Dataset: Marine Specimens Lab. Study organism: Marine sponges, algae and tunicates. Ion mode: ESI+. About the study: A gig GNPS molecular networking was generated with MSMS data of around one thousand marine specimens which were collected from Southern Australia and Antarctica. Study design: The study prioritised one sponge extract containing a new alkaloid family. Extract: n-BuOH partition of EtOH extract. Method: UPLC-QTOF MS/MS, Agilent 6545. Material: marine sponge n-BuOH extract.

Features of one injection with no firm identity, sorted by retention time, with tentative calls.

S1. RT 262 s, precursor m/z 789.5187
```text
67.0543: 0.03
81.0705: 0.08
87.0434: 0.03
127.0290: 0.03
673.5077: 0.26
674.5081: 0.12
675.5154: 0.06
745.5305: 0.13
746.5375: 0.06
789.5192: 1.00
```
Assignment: Losses from the precursor: CO2 to 745.5305. Fragments with one fitting formula: 87.0434 C4H7O2+, 81.0705 C6H9+, 67.0543 C5H7+. No formula scored well. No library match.

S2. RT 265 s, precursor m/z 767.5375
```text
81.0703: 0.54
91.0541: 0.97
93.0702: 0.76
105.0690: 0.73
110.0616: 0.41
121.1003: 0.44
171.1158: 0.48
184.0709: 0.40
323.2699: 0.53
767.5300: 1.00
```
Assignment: Fragments with one fitting formula: 93.0702 C7H9+, 91.0541 C7H7+, 81.0703 C6H9+. Commonly read as 91.0541 (benzyl or tropylium), though other structures fit. No formula scored well. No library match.

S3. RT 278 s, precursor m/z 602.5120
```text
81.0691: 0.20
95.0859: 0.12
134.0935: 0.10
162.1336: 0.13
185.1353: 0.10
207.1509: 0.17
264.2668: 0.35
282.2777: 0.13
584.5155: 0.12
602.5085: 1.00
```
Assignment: A weak lead: Cer 38:5;O3, C38H67NO4, [M+H]+.

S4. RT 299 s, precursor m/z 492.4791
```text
56.0482: 0.11 <C3H6N+>
69.0694: 0.08 <C5H9+>
71.0856: 0.08 <C5H11+>
81.0724: 0.07
82.0646: 0.28 <C5H8N+>
95.0855: 0.16 <C7H11+>
252.2663: 0.14 <C17H34N+>
264.2689: 1.00 <C18H34N+>
265.2703: 0.24
282.2787: 0.06 <C18H36NO+>
```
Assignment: A weak lead: Cer 32:1;O2, C32H63NO3, [M+H-H2O]+.

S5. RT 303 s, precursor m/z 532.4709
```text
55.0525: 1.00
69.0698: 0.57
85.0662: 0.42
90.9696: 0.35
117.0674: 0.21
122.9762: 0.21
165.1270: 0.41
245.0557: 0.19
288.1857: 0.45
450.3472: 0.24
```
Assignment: Fragments with one fitting formula: 85.0662 C5H9O+, 69.0698 C5H9+. No formula scored well. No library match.

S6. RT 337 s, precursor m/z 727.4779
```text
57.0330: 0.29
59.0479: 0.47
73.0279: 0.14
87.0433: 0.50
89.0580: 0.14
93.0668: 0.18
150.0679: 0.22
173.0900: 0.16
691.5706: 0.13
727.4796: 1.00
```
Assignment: Fragments with one fitting formula: 87.0433 C4H7O2+, 73.0279 C3H5O2+, 59.0479 C3H7O+, 57.0330 C3H5O+. No formula scored well. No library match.
